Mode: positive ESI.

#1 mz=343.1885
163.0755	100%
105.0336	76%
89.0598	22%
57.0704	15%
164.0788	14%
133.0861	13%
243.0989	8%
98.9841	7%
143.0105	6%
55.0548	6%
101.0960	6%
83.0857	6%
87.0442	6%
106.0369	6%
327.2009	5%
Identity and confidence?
Ion formula probably C16H27N2O6+. This scan alone may not settle the call. Retention time: 192 s.
Peaks: 243.0989 C10H15N2O5+; 163.0755 C10H11O2+; 133.0861 C6H13O3+; 105.0336 C7H5O+; 101.0960 C6H13O+; 89.0598 C4H9O2+; 87.0442 C4H7O2+; 83.0857 C6H11+; 57.0704 C4H9+; 55.0548 C4H7+

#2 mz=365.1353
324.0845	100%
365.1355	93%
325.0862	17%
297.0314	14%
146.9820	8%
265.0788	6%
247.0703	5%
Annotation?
Ion formula probably C20H22NaO5+. This scan alone may not settle the call. Much of the strong signal is not assigned to this ion. Retention time: 192 s.

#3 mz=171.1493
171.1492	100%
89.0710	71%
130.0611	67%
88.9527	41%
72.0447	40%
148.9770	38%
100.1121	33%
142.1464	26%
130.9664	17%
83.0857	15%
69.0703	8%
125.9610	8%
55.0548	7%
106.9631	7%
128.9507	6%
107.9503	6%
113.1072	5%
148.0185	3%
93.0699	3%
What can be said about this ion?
Likely formula C9H18N2O ([M+H]+, ion C9H19N2O+). Retention time: 194 s.
Peaks: 171.1492 precursor; 113.1072 C6H13N2+; 100.1121 C6H14N+; 93.0699 C7H9+; 89.0710 C3H9N2O+; 83.0857 C6H11+; 72.0447 C3H6NO+; 69.0703 C5H9+; 55.0548 C4H7+
Ranked candidates for C9H18N2O [M+H]+: 2-amino-N-cyclohexylpropanamide, CC(N)C(=O)NC1CCCCC1, p=0.24; 1-Cyclohexyl-3-ethylurea, CCNC(=O)NC1CCCCC1, p=0.12; other, p=0.64

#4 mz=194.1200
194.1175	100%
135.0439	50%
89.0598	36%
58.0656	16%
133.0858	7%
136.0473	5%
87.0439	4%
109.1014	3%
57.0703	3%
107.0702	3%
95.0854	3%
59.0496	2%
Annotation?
Likely formula C11H15NO2 ([M+H]+, ion C11H16NO2+). Retention time: 195 s.
Peaks: 194.1175 precursor; 135.0439 C8H7O2+; 109.1014 C8H13+; 95.0854 C7H11+; 87.0439 C4H7O2+; 59.0496 C3H7O+; 58.0656 C3H8N+; 57.0703 C4H9+

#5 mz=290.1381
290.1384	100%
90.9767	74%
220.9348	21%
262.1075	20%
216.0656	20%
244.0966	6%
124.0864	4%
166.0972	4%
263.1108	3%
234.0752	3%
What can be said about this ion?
Likely formula C16H19NO4 ([M+H]+, ion C16H20NO4+). Retention time: 196 s.

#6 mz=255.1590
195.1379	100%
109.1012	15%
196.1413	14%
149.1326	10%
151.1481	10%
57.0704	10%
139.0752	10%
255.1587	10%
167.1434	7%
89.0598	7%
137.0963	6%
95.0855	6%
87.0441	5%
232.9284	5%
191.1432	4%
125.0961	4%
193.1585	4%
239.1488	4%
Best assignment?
Likely formula C14H22O4 ([M+H]+, ion C14H23O4+). Retention time: 196 s.
Peaks: 255.1587 precursor; 195.1379 C12H19O2+; 193.1585 C13H21O+; 191.1432 C13H19O+; 167.1434 C11H19O+; 151.1481 C11H19+; 149.1326 C11H17+; 139.0752 C8H11O2+; 137.0963 C9H13O+; 125.0961 C8H13O+; 109.1012 C8H13+; 95.0855 C7H11+; 87.0441 C4H7O2+; 57.0704 C4H9+

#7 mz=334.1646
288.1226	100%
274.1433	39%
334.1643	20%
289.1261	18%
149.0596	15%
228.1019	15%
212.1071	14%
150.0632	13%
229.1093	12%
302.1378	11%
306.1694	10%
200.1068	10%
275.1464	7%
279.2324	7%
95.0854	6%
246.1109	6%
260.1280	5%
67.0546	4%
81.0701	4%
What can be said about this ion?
Likely formula C18H23NO5 ([M+H]+, ion C18H24NO5+). Retention time: 197 s.
Peaks: 334.1643 precursor; 306.1694 C17H24NO4+; 302.1378 C17H20NO4+; 288.1226 C16H18NO4+; 274.1433 C16H20NO3+; 260.1280 C15H18NO3+; 246.1109 C14H16NO3+; 229.1093 C14H15NO2+•; 228.1019 C14H14NO2+; 212.1071 C14H14NO+; 200.1068 C13H14NO+; 149.0596 C9H9O2+; 95.0854 C7H11+; 81.0701 C6H9+; 67.0546 C5H7+

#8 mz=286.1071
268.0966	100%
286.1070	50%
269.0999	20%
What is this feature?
[M+H]+ of C16H15NO4, probably Coumarin 343, O=C(O)c1cc2cc3c4c(c2oc1=O)CCCN4CCC3. Class: Coumarins and derivatives. Retention time: 197 s.
Peaks: 286.1070 precursor; 268.0966 C16H14NO3+
Ranked candidates for C16H15NO4 [M+H]+: Coumarin 343, O=C(O)c1cc2cc3c4c(c2oc1=O)CCCN4CCC3, p=0.82; other, p=0.18

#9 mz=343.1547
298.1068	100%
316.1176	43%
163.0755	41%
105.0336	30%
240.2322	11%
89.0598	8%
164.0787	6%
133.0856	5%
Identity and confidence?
The ion is C20H23O5+. Much of the strong signal is not assigned to this ion. Retention time: 198 s.

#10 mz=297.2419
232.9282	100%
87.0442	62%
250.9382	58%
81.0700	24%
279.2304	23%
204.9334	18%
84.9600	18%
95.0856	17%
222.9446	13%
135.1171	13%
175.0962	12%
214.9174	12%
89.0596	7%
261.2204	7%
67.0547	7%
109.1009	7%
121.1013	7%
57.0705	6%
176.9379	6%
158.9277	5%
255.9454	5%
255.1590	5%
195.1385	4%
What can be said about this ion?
Likely formula C18H32O3 ([M+H]+, ion C18H33O3+). Much of the strong signal is not assigned to this ion. Retention time: 198 s.

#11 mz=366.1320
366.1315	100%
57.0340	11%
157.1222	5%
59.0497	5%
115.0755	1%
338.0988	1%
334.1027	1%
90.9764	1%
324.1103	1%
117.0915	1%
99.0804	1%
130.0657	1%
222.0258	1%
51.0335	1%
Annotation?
Likely formula C19H21NO5 ([M+Na]+, ion C19H21NNaO5+). This ion alone may not settle the call. Retention time: 199 s.
Peaks: 366.1315 precursor; 338.0988 C17H17NNaO5+; 157.1222 C9H17O2+; 130.0657 C9H8N+; 117.0915 C6H13O2+; 115.0755 C6H11O2+; 99.0804 C6H11O+; 59.0497 C3H7O+; 57.0340 C3H5O+

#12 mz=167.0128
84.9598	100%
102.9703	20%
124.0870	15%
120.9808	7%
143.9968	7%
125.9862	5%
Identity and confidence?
Probably not a sample metabolite as such: calcium adduct ion, CaC5H7N2O2+. Retention time: 199 s.

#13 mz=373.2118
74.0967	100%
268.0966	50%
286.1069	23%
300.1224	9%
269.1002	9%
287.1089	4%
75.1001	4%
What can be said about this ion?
Fragments with one fitting formula: 74.0967 C4H12N+. Ranked ion formulas (unconfirmed): C21H29N2O4+ (score 0.23, explains 57%). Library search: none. Retention time: 201 s.

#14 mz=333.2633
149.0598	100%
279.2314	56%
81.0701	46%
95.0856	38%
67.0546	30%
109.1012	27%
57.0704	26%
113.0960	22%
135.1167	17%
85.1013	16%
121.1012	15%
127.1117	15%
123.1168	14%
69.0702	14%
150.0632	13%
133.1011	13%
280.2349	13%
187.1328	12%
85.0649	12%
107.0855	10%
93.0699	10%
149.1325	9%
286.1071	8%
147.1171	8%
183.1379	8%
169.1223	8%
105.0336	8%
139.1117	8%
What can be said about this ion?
The ion is C18H37O5+. Class: Fatty Acyls. Retention time: 201 s.
Peaks: 279.2314 C18H31O2+; 187.1328 C10H19O3+; 183.1379 C11H19O2+; 169.1223 C10H17O2+; 149.1325 C11H17+; 147.1171 C11H15+; 139.1117 C9H15O+; 135.1167 C10H15+; 133.1011 C10H13+; 127.1117 C8H15O+; 123.1168 C9H15+; 121.1012 C9H13+; 113.0960 C7H13O+; 109.1012 C8H13+; 107.0855 C8H11+; 105.0336 C7H5O+; 95.0856 C7H11+; 93.0699 C7H9+; 85.1013 C6H13+; 85.0649 C5H9O+; 81.0701 C6H9+; 69.0702 C5H9+; 67.0546 C5H7+; 57.0704 C4H9+

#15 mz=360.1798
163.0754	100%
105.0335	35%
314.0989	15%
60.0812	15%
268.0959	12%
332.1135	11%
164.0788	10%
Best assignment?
Tentatively Di(propylene glycol) dibenzoate, CC(COCC(C)OC(=O)c1ccccc1)OC(=O)c1ccccc1 (C20H22O5, [M+NH4]+). Class: Benzene and substituted derivatives. Retention time: 201 s.
Peaks: 163.0754 C10H11O2+; 105.0335 C7H5O+
Ranked candidates for C20H22O5 [M+NH4]+: Di(propylene glycol) dibenzoate, CC(COCC(C)OC(=O)c1ccccc1)OC(=O)c1ccccc1, p=0.60; 2-(2-benzoyloxypropoxy)propyl benzoate, CC(COC(=O)c1ccccc1)OCC(C)OC(=O)c1ccccc1, p=0.14; 2-(1-benzoyloxypropan-2-yloxy)propyl benzoate, CC(COC(=O)c1ccccc1)OC(C)COC(=O)c1ccccc1, p=0.06; 3-(3-benzoyloxypropoxy)propyl benzoate, O=C(OCCCOCCCOC(=O)c1ccccc1)c1ccccc1, p=0.04; other, p=0.16

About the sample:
Sample origin: Homo sapiens
MS platform: Q Exactive
This injection: run type: standard; extract: ethanol-water (9:1); method: C18 reverse phase, positive ESI, Q Exactive
Tags: SEED, untargeted metabolomics, fecal
Accession: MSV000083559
